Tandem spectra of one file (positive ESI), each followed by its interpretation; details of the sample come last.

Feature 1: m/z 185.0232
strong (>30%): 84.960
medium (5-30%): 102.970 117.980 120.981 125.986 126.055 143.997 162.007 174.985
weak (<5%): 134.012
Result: Reads as calcium adduct ion (CaC5H9N2O3+). (p = 0.93). RT = 124 s

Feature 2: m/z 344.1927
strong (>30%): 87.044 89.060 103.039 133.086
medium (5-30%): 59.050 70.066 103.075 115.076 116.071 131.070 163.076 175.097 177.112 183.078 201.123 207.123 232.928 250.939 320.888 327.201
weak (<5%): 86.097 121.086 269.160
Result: Best ion formula, uncertain: C13H30NO9+. (p = 0.84). RT = 124 s.
Peaks: 59.050 C3H7O+; 87.044 C4H7O2+; 89.060 C4H9O2+; 103.039 C4H7O3+; 103.075 C5H11O2+; 115.076 C6H11O2+; 121.086 C5H13O3+; 131.070 C6H11O3+; 163.076 C10H11O2+ (C3H19NO7 lost); 175.097 C8H15O4+ (C5H15NO5 lost); 177.112 C8H17O4+ (C5H13NO5 lost); 207.123 C9H19O5+ (C4H11NO4 lost); 269.160 C11H25O7+ (C2H5NO2 lost)

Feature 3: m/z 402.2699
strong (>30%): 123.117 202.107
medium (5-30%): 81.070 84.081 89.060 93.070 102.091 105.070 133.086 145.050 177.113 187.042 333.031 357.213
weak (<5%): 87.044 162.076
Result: Best ion formula, uncertain: C17H40NO9+. (p = 0.53). RT = 125 s.
Peaks: 81.070 C6H9+; 87.044 C4H7O2+; 89.060 C4H9O2+; 93.070 C7H9+; 105.070 C8H9+; 123.117 C9H15+; 145.050 C6H9O4+; 162.076 C6H12NO4+; 177.113 C8H17O4+; 202.107 C9H16NO4+; 357.213 C15H33O9+ (C2H7N lost)

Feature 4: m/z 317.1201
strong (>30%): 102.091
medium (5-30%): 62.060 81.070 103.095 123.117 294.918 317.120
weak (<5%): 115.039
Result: Fragments with one fitting formula: 123.117 C9H15+, 102.091 C5H12NO+, 81.070 C6H9+, 62.060 C2H8NO+. No formula scored well. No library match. RT = 125 s

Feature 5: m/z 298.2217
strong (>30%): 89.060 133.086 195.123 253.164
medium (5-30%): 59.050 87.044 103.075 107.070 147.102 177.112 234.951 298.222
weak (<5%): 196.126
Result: Best ion formula, uncertain: C13H32NO6+. (p = 0.61). RT = 126 s.
Peaks: 59.050 C3H7O+; 87.044 C4H7O2+; 89.060 C4H9O2+; 103.075 C5H11O2+ (C8H21NO4 lost); 107.070 C4H11O3+ (C9H21NO3 lost); 147.102 C7H15O3+ (C6H17NO3 lost); 195.123 C8H19O5+ (C5H13NO lost); 253.164 C11H25O6+ (C2H7N lost); 298.222 C13H32NO6+ precursor

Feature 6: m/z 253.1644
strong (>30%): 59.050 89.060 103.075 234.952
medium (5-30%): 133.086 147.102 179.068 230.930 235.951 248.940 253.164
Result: The ion is C11H25O6+. (p = 0.99). RT = 126 s.
Peaks: 59.050 C3H7O+ (C8H18O5 lost); 89.060 C4H9O2+ (C7H16O4 lost); 103.075 C5H11O2+ (C6H14O4 lost); 147.102 C7H15O3+ (C4H10O3 lost); 253.164 C11H25O6+ precursor

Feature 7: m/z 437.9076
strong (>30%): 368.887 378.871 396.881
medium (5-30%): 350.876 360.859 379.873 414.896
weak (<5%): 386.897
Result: Reads as inorganic or metal-containing ion. (p = 0.80). RT = 127 s

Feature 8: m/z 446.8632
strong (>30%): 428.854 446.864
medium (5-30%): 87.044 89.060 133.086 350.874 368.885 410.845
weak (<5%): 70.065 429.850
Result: Reads as inorganic or metal-containing ion. (p = 0.80). RT = 128 s

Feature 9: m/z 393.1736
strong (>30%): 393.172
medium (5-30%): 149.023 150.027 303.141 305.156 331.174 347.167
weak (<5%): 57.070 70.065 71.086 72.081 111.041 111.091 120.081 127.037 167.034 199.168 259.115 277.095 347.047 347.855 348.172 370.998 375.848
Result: Precursor loses CH2O2 to 347.167. Fragments with one fitting formula: 111.091 C6H11N2+, 71.086 C5H11+, 70.065 C4H8N+, 57.070 C4H9+. No formula scored well. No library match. RT = 128 s

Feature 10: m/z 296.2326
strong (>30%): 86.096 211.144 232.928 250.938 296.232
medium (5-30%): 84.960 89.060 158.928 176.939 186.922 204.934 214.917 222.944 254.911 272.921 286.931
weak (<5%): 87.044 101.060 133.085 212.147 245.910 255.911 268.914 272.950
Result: Fragments with one fitting formula: 101.060 C5H9O2+, 89.060 C4H9O2+, 86.096 C5H12N+. Possible markers: 86.096 (leucine or isoleucine immonium). No formula scored well. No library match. RT = 128 s

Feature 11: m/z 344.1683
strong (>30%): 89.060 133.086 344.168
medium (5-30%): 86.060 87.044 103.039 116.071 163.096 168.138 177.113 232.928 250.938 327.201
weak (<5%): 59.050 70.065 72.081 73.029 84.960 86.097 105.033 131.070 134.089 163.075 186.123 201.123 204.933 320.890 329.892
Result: Fragments with one fitting formula: 168.138 C10H18NO+, 131.070 C6H11O3+, 116.071 C5H10NO2+, 103.039 C4H7O3+, 89.060 C4H9O2+, 87.044 C4H7O2+, 86.097 C5H12N+, 86.060 C4H8NO+, 72.081 C4H10N+, 59.050 C3H7O+. Possible markers: 89.060 (polyethylene glycol unit). No formula scored well. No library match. RT = 129 s

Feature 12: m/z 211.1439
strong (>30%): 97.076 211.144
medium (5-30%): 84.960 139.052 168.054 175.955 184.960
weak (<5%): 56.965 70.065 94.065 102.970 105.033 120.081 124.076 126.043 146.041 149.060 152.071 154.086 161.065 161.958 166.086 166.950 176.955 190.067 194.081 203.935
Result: Ion C11H19N2O2+, likely [M+H]+ of C11H18N2O2; structure open. RT = 130 s

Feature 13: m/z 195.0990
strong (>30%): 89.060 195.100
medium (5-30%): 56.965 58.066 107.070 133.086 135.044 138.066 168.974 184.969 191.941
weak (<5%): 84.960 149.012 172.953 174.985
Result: Best ion formula, uncertain: C9H16NaO3+. This ion alone may not settle the call. (p = 0.80). RT = 131 s.
Peaks: 89.060 C4H9O2+ (C5H7NaO lost); 107.070 C4H11O3+ (C5H5Na lost); 195.100 C9H16NaO3+ precursor

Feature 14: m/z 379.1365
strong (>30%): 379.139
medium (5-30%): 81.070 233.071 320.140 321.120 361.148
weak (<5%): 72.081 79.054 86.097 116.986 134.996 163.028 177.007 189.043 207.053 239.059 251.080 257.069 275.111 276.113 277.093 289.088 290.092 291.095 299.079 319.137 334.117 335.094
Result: Fragments with one fitting formula: 86.097 C5H12N+, 81.070 C6H9+, 79.054 C6H7+, 72.081 C4H10N+. No formula scored well. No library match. RT = 131 s

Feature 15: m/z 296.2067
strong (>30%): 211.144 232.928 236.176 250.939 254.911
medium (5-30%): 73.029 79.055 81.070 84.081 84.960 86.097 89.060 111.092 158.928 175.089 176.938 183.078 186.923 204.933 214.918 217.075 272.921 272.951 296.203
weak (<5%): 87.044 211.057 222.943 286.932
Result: Fragments with one fitting formula: 111.092 C6H11N2+, 89.060 C4H9O2+, 86.097 C5H12N+, 84.081 C5H10N+, 81.070 C6H9+, 79.055 C6H7+, 73.029 C3H5O2+. Possible markers: 86.097 (leucine or isoleucine immonium). No formula scored well. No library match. RT = 132 s

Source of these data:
Source: Homo sapiens
Acquired on: Q Exactive
Study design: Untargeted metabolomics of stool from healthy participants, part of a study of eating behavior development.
Method: C18 RP-UHPLC, Q Exactive, positive mode
Clinical group: healthy
Extract: ethanol-water (9:1)
Material: stool
Data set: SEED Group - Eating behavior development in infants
Keywords: Metabolomics
